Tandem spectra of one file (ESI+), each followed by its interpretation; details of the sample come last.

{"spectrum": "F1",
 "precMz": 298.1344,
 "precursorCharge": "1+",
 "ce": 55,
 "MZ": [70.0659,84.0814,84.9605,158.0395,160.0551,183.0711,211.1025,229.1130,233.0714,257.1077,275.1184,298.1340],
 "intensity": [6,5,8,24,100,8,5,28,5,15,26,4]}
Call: By mass alone: 70.0659 C4H8N+. Retention time: 3.4 min.

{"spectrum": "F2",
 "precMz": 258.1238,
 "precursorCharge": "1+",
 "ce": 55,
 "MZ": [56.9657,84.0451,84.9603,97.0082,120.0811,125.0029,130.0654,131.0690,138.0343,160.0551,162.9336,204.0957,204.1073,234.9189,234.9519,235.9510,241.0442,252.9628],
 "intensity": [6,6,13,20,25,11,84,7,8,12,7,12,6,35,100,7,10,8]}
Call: Best ion formula, uncertain: C14H16N3O2+. Some main peaks are unassigned, so the spectrum may be mixed. The spectrum may be mixed. Retention time: 3.4 min.

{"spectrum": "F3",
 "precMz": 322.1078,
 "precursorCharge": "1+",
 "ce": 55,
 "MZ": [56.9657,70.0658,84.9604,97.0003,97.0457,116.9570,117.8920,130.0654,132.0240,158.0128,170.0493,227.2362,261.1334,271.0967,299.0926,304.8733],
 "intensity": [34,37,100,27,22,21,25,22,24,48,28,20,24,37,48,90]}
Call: By mass alone: 130.0654 C9H8N+, 70.0658 C4H8N+. Retention time: 3.5 min.

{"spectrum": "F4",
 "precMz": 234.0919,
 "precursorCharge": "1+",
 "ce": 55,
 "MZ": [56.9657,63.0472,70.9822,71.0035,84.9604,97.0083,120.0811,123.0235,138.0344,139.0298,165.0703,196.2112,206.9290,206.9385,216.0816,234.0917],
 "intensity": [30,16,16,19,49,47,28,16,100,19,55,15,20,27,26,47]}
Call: Mass differences fit H2O to 216.0816. Retention time: 3.7 min.

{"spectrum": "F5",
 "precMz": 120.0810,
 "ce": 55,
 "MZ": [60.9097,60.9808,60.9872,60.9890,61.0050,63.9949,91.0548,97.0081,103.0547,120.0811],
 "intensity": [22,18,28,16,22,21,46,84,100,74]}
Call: The ion is C8H10N+. Possibly formed in the source. The spectrum may be mixed. Retention time: 4.0 min.

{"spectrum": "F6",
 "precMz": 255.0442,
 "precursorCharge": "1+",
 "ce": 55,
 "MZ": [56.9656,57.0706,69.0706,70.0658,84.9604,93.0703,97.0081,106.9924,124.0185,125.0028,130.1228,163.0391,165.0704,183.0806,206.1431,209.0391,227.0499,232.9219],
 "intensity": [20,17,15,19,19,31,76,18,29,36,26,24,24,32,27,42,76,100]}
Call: Mass differences fit CO to 227.0499, CH2O2 to 209.0391. By mass alone: 93.0703 C7H9+, 70.0658 C4H8N+, 69.0706 C5H9+, 57.0706 C4H9+. Retention time: 4.2 min.

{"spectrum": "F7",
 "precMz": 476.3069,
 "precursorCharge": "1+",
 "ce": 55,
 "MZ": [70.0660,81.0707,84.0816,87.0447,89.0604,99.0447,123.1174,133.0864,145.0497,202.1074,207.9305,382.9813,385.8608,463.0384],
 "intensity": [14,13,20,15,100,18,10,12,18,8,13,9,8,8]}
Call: [M+NH4]+ of C20H42O11, probably decaethylene glycol, OCCOCCOCCOCCOCCOCCOCCOCCOCCOCCO. Estimated probability 0.78. Retention time: 4.3 min.
Peak assignments: 81.0707: C6H9+; 87.0447: C4H7O2+; 89.0604: C4H9O2+ from *CCOCCO; 99.0447: C5H7O2+; 123.1174: C9H15+; 133.0864: C6H13O3+ from *CCOCCOCCO; 145.0497: C6H9O4+
Candidates for C20H42O11 [M+NH4]+, with the chance of each: decaethylene glycol, OCCOCCOCCOCCOCCOCCOCCOCCOCCOCCO (0.78); none of these (0.22)

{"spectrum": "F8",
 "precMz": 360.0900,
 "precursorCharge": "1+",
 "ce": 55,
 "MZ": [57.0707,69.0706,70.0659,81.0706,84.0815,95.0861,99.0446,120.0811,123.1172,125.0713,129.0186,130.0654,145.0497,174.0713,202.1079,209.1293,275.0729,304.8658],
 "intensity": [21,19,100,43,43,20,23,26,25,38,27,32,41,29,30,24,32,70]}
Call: By mass alone: 130.0654 C9H8N+, 125.0713 C6H9N2O+, 123.1172 C9H15+, 120.0811 C8H10N+, 99.0446 C5H7O2+, 95.0861 C7H11+, 84.0815 C5H10N+, 81.0706 C6H9+, 70.0659 C4H8N+, 69.0706 C5H9+. Retention time: 4.3 min.

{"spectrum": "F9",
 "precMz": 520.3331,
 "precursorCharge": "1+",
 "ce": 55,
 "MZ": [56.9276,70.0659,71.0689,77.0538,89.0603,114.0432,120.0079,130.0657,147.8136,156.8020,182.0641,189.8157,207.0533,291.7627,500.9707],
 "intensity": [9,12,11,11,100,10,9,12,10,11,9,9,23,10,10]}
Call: Best ion formula, uncertain: C22H50NO12+. Estimated probability 0.78. Retention time: 4.4 min.
Peak assignments: 89.0603: C4H9O2+; 207.0533: C10H9NO4+•

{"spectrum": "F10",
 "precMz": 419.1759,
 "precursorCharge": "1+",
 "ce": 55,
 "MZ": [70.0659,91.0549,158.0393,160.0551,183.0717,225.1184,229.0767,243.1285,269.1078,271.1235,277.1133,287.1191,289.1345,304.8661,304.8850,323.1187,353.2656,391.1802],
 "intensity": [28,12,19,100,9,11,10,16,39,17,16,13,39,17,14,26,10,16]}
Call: By mass alone: 91.0549 C7H7+, 70.0659 C4H8N+. Retention time: 4.5 min.

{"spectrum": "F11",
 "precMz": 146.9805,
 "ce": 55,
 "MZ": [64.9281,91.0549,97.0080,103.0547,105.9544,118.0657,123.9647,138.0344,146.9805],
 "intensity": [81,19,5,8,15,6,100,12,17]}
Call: Likely inorganic or metal-containing ion. Estimated probability 0.80. Retention time: 4.5 min.

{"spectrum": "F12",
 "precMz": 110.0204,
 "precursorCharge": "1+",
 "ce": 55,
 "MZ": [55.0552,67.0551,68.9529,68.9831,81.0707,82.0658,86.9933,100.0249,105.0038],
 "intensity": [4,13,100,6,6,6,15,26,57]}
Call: Not annotated. The spectrum may be mixed. Retention time: 4.5 min.

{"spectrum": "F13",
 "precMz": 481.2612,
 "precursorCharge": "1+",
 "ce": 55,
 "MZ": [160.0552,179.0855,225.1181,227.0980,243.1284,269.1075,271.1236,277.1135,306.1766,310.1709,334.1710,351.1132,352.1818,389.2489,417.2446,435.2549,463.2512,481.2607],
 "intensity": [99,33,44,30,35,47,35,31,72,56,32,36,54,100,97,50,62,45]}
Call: Formula candidates: C25H38N4NaO2S+ (81% of fragment height). Retention time: 4.6 min.

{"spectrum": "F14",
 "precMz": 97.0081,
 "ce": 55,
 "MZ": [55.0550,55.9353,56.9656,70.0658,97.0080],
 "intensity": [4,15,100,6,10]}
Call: Likely inorganic or metal-containing ion. Estimated probability 0.80. Retention time: 4.6 min.

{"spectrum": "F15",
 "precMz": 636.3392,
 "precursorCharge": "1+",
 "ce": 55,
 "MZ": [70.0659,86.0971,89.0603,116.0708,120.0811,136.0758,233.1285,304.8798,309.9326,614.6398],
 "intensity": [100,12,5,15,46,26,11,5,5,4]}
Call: By mass alone: 120.0811 C8H10N+, 116.0708 C5H10NO2+, 86.0971 C5H12N+, 70.0659 C4H8N+. Retention time: 4.7 min.

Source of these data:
Organism or sample type: Bacteroides fragilis
Mass spectrometer: Thermo Q-Exactive HF
Study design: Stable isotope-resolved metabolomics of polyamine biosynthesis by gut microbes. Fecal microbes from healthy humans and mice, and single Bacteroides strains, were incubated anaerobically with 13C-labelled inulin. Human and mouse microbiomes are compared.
Run details: strain: ATCC 25285; time: 24 h; treatment: 13C-labelled inulin tracer; method: Fmoc-derivatization-LC-HRMS; material: microbial cells
Project: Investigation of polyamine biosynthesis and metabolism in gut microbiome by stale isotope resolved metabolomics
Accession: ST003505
